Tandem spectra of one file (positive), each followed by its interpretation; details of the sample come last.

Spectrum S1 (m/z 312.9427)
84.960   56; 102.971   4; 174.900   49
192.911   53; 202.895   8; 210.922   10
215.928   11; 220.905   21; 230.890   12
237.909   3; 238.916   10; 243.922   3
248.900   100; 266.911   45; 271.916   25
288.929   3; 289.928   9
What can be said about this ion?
Reads as inorganic or metal-containing ion. Observed at 0.2 min.

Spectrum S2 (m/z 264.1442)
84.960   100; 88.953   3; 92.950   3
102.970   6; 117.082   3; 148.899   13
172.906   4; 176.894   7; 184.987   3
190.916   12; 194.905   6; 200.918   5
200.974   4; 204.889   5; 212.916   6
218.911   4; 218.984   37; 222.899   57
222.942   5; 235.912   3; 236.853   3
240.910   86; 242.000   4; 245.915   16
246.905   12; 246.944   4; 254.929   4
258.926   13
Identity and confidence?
Reads as inorganic or metal-containing ion. Observed at 0.2 min.

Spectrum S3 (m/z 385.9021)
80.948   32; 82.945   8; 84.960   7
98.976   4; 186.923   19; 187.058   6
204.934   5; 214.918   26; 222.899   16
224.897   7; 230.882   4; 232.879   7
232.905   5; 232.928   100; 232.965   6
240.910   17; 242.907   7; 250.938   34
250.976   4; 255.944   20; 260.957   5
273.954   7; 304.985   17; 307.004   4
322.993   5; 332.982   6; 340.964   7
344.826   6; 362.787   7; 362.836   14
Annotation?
Reads as inorganic or metal-containing ion. Observed at 0.2 min.

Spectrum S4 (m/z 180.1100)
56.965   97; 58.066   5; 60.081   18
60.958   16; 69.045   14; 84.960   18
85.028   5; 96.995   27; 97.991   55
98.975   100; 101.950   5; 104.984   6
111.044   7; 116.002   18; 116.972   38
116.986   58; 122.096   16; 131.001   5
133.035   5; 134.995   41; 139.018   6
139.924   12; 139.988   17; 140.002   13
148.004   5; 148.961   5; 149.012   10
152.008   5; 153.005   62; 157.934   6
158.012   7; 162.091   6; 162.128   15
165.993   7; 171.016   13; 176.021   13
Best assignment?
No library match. No formula scored well. By mass alone: 69.045 C3H5N2+, 60.081 C3H10N+, 58.066 C3H8N+. Observed at 0.3 min.

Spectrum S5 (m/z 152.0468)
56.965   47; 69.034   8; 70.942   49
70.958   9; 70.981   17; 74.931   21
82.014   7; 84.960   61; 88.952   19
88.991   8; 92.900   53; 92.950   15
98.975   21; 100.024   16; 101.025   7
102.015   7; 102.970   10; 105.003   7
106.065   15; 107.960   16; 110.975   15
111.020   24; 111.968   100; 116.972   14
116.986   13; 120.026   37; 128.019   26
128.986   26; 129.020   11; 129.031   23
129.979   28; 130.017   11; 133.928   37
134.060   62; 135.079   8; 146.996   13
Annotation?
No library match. No formula scored well. By mass alone: 69.034 C4H5O+. Observed at 0.3 min.

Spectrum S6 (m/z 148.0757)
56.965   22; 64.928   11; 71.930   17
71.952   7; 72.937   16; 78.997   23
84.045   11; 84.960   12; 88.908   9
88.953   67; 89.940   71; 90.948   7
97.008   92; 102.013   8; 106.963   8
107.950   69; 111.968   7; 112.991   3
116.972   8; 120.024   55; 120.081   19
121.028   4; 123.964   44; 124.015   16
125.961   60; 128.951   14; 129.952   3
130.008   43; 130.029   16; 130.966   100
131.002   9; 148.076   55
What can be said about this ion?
Best ion formula, uncertain: C9H10NO+. Some main peaks are unassigned, so the spectrum may be mixed. Observed at 0.4 min.

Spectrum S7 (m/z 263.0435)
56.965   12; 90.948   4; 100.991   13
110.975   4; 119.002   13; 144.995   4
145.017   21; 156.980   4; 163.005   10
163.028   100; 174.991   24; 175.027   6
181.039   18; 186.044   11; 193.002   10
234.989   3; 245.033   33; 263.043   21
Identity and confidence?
Best ion formula, uncertain: C10H12KN2O4+. This ion alone may not settle the call. Observed at 0.4 min.
Peak formulas, by exact mass: m/z 163.028 C6H8KN2O+; m/z 174.991 C6H4KN2O2+ (C4H8O2 lost); m/z 175.027 C7H8KN2O+ (C3H4O3 lost); m/z 193.002 C6H6KN2O3+ (C4H6O lost); m/z 245.033 C10H10KN2O3+ (H2O lost); m/z 263.043 precursor

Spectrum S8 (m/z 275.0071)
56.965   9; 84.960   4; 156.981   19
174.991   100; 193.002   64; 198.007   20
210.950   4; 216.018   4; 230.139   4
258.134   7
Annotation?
Reads as metal adduct ion. Observed at 0.4 min.

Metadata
Instrument: Q Exactive
Method: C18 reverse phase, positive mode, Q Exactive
Run type: blank
Title: ONR Primary - plasma
Repository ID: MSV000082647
